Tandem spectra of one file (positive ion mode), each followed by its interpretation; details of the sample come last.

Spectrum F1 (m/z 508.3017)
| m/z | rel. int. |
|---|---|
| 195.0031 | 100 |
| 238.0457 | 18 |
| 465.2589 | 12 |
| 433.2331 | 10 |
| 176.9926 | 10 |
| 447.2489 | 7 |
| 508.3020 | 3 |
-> C22H48NNaO8P+; most likely C22H48NO8P as [M+Na]+. No structure assigned. Confidence 0.73. It comes off at 343 s.
Fragment ions: m/z 176.9926 C3H7NaO5P+ | m/z 195.0031 C3H9NaO6P+ | m/z 238.0457 C5H14NNaO6P+ | m/z 433.2331 C19H39NaO7P+ (C3H9NO lost) | m/z 447.2489 C20H41NaO7P+ (C2H7NO lost) | m/z 465.2589 C20H43NaO8P+ (C2H5N lost) | m/z 508.3020 C22H48NNaO8P+ precursor

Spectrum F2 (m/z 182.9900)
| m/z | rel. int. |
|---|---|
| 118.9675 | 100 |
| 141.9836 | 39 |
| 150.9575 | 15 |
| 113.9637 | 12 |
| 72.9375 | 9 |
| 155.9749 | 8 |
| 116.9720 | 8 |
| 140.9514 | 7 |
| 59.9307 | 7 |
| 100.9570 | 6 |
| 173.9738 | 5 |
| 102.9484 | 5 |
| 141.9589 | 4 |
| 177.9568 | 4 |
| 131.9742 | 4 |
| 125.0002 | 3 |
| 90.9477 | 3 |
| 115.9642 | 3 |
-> Reads as inorganic or metal-containing ion. Confidence 0.80. It comes off at 345 s.

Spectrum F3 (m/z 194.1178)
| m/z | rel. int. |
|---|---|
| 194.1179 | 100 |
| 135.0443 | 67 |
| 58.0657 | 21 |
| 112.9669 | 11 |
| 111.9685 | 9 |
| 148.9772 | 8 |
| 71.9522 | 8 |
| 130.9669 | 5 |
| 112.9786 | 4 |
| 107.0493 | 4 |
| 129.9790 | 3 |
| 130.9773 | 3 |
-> Tentatively (4-carboxyphenyl)methyl-trimethylazanium, C[N+](C)(C)Cc1ccc(C(=O)O)cc1 (C11H16NO2, [M]+). Confidence 0.53. It comes off at 357 s.
Chance of each structure for C11H16NO2 [M]+: (4-carboxyphenyl)methyl-trimethylazanium, C[N+](C)(C)Cc1ccc(C(=O)O)cc1, p=53% | none of these, p=47%
Fragment ions: m/z 58.0657 C3H8N+ (C8H8O2 lost) | m/z 107.0493 C7H7O+ (C4H9NO lost) | m/z 135.0443 C8H7O2+ (C3H9N lost) | m/z 194.1179 C11H16NO2+ precursor

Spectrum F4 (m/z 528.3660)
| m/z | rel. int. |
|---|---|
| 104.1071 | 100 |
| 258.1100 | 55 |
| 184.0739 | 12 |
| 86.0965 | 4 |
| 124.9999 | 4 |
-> Formula candidates: C25H55NO8P+ (82% of fragment height). The first would be C25H54NO8P as [M+H]+. Under C25H55NO8P+: main product ions: 258.1100 C8H21NO6P+, 184.0739 C5H15NO4P+, 124.9999 C2H6O4P+, 104.1071 C5H14NO+, 86.0965 C5H12N+. It comes off at 345 s.

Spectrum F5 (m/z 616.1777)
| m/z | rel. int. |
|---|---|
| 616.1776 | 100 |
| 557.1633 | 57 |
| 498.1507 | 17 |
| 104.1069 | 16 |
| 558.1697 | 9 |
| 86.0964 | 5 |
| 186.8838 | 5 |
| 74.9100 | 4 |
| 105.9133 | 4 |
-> Low-mass fragments fit 104.1069 C5H14NO+, 86.0964 C5H12N+. It comes off at 352 s.

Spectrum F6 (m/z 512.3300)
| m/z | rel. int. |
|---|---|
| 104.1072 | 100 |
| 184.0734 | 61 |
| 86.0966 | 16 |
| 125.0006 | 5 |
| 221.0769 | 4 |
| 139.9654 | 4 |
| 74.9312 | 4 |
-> Low-mass fragments fit 104.1072 C5H14NO+, 86.0966 C5H12N+. It comes off at 345 s.

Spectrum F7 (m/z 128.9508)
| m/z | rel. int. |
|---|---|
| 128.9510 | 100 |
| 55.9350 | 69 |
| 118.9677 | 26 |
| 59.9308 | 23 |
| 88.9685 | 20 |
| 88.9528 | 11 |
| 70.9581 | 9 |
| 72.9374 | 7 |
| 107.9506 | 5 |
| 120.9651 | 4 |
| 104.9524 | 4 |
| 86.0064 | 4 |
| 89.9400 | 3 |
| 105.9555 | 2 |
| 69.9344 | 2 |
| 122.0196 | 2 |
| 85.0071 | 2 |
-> Reads as inorganic or metal-containing ion. Confidence 0.80. It comes off at 348 s.

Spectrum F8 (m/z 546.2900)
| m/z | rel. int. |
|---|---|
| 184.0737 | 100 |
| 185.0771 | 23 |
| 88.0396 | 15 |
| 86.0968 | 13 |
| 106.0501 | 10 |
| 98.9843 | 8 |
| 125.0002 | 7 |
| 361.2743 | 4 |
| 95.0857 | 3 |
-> Low-mass fragments fit 106.0501 C3H8NO3+, 88.0396 C3H6NO2+, 86.0968 C5H12N+. It comes off at 355 s.

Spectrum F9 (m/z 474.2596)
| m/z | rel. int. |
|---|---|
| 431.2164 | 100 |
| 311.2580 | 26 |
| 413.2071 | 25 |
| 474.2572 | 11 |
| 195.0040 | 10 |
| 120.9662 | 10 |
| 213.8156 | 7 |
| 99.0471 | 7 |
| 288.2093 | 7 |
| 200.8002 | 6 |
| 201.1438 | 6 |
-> A weak lead: LPE 16:1, C21H42NO7P, [M+Na]+. Confidence 0.51. It comes off at 346 s.
Fragment ions: m/z 195.0040 C3H9NaO6P+ | m/z 311.2580 C19H35O3+ (C2H7NNaO4P lost) | m/z 413.2071 C19H35NaO6P+ (C2H7NO lost) | m/z 431.2164 C19H37NaO7P+ (C2H5N lost) | m/z 474.2572 C21H42NNaO7P+ precursor

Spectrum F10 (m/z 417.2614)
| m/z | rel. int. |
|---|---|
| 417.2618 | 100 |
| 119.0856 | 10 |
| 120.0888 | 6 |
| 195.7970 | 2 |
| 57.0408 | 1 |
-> Ion formula probably C23H38NaO5+. This scan alone may not settle the call. Confidence 0.81. It comes off at 348 s.
Fragment ions: m/z 119.0856 C9H11+ | m/z 417.2618 C23H38NaO5+ precursor

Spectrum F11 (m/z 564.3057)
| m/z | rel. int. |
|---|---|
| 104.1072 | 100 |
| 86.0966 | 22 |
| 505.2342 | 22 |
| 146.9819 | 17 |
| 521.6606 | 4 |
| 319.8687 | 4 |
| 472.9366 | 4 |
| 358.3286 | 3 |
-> A weak lead: LPC 20:5, C28H48NO7P, [M+Na]+. Confidence 0.50. It comes off at 346 s.
Fragment ions: m/z 86.0966 C5H12N+ | m/z 104.1072 C5H14NO+ | m/z 146.9819 C2H5NaO4P+ | m/z 505.2342 C25H39NaO7P+ (C3H9N lost)

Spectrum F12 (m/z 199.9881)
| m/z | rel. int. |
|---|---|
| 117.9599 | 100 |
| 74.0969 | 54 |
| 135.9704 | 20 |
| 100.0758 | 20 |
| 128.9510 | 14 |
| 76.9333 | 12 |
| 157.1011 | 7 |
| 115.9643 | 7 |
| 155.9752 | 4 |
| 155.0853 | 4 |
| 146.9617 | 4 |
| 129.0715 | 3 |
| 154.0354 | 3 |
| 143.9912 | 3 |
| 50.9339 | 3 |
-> Reads as inorganic or metal-containing ion. Confidence 0.80. It comes off at 352 s.

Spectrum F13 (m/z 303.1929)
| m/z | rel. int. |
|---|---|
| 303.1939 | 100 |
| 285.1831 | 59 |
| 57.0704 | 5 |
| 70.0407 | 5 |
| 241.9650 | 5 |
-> A weak lead: FA 17:3;O, C17H28O3, [M+Na]+. This scan alone may not settle the call. Confidence 0.53. It comes off at 347 s.
Fragment ions: m/z 57.0704 C4H9+ | m/z 285.1831 C17H26NaO2+ (H2O lost) | m/z 303.1939 C17H28NaO3+ precursor

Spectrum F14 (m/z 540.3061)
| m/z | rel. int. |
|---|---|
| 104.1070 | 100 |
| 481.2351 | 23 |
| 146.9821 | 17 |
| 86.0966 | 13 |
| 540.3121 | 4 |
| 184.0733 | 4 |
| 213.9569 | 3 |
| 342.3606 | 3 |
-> C26H48NNaO7P+; most likely C26H48NO7P as [M+Na]+. No structure assigned. Class: Glycerophospholipids. Confidence 0.97. It comes off at 343 s.
Fragment ions: m/z 86.0966 C5H12N+ | m/z 104.1070 C5H14NO+ | m/z 146.9821 C2H5NaO4P+ | m/z 481.2351 C23H39NaO7P+ (C3H9N lost) | m/z 540.3121 C26H48NNaO7P+ precursor

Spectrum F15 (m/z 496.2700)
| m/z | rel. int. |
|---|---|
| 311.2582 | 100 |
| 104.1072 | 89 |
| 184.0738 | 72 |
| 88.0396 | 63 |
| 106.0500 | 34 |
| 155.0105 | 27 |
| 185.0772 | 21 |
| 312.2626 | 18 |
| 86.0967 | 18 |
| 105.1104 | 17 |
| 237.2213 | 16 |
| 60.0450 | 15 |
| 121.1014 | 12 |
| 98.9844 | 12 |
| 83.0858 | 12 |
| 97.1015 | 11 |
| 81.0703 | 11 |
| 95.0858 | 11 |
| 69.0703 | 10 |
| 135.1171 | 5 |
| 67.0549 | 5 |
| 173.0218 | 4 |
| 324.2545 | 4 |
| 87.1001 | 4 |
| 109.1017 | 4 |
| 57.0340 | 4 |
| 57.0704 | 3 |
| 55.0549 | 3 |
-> A weak lead: LPS 16:1, C22H42NO9P, [M+H]+. Confidence 0.55. It comes off at 353 s.
Fragment ions: m/z 60.0450 C2H6NO+ | m/z 67.0549 C5H7+ | m/z 69.0703 C5H9+ | m/z 81.0703 C6H9+ | m/z 83.0858 C6H11+ | m/z 86.0967 C5H12N+ | m/z 88.0396 C3H6NO2+ | m/z 95.0858 C7H11+ | m/z 97.1015 C7H13+ | m/z 98.9844 H4O4P+ | m/z 104.1072 C5H14NO+ | m/z 106.0500 C3H8NO3+ | m/z 121.1014 C9H13+ | m/z 135.1171 C10H15+ | m/z 155.0105 C3H8O5P+ | m/z 173.0218 C3H10O6P+ | m/z 184.0738 C5H15NO4P+ | m/z 237.2213 C16H29O+ | m/z 311.2582 C19H35O3+ (C3H8NO6P lost) | m/z 324.2545 C19H34NO3+ (C3H9O6P lost)

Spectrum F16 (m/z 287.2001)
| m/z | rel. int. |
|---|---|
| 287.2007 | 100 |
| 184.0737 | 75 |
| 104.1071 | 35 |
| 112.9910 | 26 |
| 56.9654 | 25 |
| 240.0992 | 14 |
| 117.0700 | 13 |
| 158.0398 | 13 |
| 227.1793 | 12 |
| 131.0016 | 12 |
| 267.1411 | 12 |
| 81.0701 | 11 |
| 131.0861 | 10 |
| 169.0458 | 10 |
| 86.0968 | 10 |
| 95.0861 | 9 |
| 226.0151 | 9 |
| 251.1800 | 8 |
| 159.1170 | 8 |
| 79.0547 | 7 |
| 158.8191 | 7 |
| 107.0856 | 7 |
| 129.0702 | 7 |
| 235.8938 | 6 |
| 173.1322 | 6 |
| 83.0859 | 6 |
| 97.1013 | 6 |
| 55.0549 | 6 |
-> Losses from the precursor: 2 H2O to 251.1800, C2H4O2 to 227.1793. Low-mass fragments fit 173.1322 C13H17+, 159.1170 C12H15+, 131.0861 C10H11+, 129.0702 C10H9+, 117.0700 C9H9+, 107.0856 C8H11+, 97.1013 C7H13+, 95.0861 C7H11+, 86.0968 C5H12N+, 83.0859 C6H11+, 81.0701 C6H9+, 79.0547 C6H7+, 55.0549 C4H7+. It comes off at 347 s.

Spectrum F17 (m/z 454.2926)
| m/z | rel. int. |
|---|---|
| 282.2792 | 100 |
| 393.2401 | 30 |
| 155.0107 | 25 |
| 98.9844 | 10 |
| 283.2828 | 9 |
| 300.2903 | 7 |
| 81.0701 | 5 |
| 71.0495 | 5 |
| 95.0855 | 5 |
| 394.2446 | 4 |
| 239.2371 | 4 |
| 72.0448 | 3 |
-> Likely the lipid LPE 16:0 (C21H44NO7P, [M+H]+). Confidence 0.82. It comes off at 343 s.
Fragment ions: m/z 71.0495 C4H7O+ | m/z 81.0701 C6H9+ | m/z 95.0855 C7H11+ | m/z 98.9844 H4O4P+ | m/z 155.0107 C3H8O5P+ | m/z 282.2792 C18H36NO+ (C3H9O6P lost) | m/z 300.2903 C18H38NO2+ (C3H7O5P lost) | m/z 393.2401 C19H38O6P+ (C2H7NO lost)

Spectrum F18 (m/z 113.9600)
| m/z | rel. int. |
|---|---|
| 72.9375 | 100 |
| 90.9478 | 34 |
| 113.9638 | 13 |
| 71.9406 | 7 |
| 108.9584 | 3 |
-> Reads as inorganic or metal-containing ion. Confidence 0.80. It comes off at 344 s.

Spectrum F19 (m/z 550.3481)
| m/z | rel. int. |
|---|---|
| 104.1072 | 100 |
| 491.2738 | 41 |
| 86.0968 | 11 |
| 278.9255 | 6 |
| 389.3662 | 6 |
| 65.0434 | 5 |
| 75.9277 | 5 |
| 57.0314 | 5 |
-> Losses from the precursor: C3H9N to 491.2738. Low-mass fragments fit 104.1072 C5H14NO+, 86.0968 C5H12N+. Formula candidates: C29H48N3O7+ (71% of fragment height). It comes off at 346 s.

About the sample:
Species: Mus musculus
Instrument: Q Exactive
Preparation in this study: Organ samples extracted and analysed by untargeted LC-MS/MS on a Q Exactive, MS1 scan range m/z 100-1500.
Material: lung
Sex: female
Study: ABX 3D Mouse Plates 22-28
